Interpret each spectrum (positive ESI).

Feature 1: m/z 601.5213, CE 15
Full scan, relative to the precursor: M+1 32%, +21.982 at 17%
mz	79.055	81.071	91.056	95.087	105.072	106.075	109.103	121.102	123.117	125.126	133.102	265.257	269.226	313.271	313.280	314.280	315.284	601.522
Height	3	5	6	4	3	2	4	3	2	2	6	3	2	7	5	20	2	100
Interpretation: Unknown. tR 818 s.

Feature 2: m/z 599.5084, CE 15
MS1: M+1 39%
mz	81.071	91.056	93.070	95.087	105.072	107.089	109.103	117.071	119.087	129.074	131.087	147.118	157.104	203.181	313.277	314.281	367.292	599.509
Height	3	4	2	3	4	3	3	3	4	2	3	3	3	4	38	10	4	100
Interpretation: Unassigned. tR 819 s.

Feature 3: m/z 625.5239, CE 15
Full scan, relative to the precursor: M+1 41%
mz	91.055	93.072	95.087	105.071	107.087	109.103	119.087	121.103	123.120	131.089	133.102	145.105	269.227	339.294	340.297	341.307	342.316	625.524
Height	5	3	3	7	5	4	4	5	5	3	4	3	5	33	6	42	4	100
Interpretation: No annotation. tR 819 s.

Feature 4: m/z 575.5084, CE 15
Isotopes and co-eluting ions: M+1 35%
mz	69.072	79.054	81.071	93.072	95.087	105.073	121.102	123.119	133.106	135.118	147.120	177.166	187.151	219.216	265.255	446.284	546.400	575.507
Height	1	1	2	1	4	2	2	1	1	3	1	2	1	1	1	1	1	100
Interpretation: No annotation. tR 819 s.

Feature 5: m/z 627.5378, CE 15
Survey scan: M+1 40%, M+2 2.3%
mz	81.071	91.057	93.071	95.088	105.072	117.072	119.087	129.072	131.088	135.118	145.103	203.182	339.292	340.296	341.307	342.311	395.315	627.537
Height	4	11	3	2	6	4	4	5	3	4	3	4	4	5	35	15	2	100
ion	C6H9+	-	C7H9+	-	-	-	C9H11+	-	-	-	-	-	C21H39O3+	-	C21H41O3+	-	C24H43O4+	precursor
Interpretation: Tentative composition C41H71O4+. This scan alone may not settle the call. tR 819 s.

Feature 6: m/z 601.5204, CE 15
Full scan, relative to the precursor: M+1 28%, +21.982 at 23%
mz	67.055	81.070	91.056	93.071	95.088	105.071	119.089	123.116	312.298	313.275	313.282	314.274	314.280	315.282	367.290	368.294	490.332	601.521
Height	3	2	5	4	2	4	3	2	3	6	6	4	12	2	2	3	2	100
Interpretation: No confident match or formula. tR 819 s.

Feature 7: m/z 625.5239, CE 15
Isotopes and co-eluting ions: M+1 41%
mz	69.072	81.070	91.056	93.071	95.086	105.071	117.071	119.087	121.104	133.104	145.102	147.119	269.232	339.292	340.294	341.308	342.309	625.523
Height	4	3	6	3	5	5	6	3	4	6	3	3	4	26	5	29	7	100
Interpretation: No annotation. tR 820 s.

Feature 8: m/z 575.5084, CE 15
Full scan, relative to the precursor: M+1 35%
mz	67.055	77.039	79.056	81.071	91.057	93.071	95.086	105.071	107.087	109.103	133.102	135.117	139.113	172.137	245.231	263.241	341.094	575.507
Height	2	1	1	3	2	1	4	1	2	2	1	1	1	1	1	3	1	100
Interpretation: Not annotated. tR 820 s.

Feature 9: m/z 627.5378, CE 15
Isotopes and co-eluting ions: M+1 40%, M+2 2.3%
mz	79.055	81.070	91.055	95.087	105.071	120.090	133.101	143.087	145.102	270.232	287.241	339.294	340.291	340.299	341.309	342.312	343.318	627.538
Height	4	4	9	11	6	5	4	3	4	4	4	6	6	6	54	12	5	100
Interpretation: Tentative composition C41H71O4+. This scan alone may not settle the call. tR 820 s.

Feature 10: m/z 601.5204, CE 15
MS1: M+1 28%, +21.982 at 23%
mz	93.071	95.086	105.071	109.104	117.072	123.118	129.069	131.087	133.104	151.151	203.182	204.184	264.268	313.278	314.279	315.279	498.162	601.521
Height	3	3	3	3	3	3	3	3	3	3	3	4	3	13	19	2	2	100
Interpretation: Not annotated. tR 820 s.

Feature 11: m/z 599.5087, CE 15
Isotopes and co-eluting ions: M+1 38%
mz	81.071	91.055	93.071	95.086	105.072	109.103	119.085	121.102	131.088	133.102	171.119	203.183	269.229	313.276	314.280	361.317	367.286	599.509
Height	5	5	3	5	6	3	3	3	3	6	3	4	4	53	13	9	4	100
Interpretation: Unassigned. tR 821 s.

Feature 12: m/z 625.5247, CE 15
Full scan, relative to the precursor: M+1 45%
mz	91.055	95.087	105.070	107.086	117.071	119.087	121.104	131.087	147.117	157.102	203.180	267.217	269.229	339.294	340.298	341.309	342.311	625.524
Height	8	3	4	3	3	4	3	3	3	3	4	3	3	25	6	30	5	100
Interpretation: No confident match or formula. tR 821 s.

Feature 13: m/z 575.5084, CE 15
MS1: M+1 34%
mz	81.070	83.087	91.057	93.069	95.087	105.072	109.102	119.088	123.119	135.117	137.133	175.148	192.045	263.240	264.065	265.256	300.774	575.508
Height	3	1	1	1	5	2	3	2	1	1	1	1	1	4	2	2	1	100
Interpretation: No annotation. tR 821 s.

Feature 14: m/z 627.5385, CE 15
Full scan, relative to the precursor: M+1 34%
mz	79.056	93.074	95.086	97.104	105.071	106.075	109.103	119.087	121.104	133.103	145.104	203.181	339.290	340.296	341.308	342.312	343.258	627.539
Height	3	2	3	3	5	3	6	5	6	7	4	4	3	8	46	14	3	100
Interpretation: Tentative composition C41H71O4+. This scan alone may not settle the call. tR 821 s.

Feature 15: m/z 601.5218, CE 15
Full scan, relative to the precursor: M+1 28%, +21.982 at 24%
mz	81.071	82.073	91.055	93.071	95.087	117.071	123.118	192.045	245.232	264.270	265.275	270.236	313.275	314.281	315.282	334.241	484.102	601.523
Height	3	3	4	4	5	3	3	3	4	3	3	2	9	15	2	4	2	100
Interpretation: No confident match or formula. tR 821 s.

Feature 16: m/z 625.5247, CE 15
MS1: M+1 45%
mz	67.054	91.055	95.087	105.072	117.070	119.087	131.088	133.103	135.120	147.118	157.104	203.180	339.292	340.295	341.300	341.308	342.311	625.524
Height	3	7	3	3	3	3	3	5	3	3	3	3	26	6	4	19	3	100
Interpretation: No confident match or formula. tR 822 s.

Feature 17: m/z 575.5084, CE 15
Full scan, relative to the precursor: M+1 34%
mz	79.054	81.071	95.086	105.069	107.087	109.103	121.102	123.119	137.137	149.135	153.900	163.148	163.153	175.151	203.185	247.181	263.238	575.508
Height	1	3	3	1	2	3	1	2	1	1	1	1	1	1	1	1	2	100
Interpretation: Unassigned. tR 822 s.

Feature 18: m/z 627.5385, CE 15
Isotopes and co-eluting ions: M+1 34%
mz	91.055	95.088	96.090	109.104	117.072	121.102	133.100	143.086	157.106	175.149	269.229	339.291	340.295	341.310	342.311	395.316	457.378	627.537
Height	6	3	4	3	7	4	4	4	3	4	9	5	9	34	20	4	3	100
ion	C7H7+	-	-	-	-	C9H13+	C10H13+	C11H11+	-	C13H19+	-	C21H39O3+	-	-	-	C24H43O4+	-	precursor
Interpretation: Tentative composition C41H71O4+. This scan alone may not settle the call. tR 822 s.

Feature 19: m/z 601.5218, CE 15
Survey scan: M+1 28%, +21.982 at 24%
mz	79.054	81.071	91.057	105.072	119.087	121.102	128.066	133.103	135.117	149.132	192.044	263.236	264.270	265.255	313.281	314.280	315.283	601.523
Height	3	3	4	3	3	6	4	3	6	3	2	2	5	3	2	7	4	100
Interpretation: Not annotated. tR 822 s.

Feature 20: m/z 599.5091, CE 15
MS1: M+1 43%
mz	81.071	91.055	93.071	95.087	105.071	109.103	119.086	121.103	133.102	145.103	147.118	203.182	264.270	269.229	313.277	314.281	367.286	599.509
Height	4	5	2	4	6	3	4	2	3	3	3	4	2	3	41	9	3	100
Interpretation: Not annotated. tR 823 s.

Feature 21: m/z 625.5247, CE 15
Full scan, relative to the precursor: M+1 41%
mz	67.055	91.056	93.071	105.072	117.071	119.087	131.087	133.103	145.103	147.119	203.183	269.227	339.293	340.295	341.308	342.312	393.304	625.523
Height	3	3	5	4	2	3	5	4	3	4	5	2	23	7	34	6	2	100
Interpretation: Unassigned. tR 823 s.

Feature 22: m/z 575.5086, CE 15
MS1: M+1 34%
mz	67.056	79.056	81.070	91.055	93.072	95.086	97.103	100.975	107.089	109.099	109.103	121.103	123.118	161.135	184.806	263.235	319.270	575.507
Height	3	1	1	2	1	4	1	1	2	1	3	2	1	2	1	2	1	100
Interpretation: Unknown. tR 823 s.

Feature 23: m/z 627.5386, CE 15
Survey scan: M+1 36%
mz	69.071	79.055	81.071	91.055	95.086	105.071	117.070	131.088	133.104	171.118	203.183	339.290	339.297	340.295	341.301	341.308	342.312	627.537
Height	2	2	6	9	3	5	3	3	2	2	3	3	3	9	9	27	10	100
ion	C5H9+	C6H7+	C6H9+	C7H7+	C7H11+	C8H9+	C9H9+	-	-	-	-	C21H39O3+	-	-	C21H41O3+	C21H41O3+	-	precursor
Interpretation: Tentative composition C41H71O4+. This scan alone may not settle the call. tR 823 s.

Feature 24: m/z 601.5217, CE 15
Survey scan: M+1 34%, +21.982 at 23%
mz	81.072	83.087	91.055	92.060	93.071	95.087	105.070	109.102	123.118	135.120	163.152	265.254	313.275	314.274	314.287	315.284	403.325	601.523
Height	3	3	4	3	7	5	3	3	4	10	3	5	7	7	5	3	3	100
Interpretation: Not annotated. tR 823 s.

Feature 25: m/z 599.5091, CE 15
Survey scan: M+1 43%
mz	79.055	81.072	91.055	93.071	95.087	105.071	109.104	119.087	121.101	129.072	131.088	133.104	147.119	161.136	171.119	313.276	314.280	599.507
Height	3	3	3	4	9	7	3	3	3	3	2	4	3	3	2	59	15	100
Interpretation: Not annotated. tR 823 s.

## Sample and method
Acquired on: Waters SYNAPT G2-S
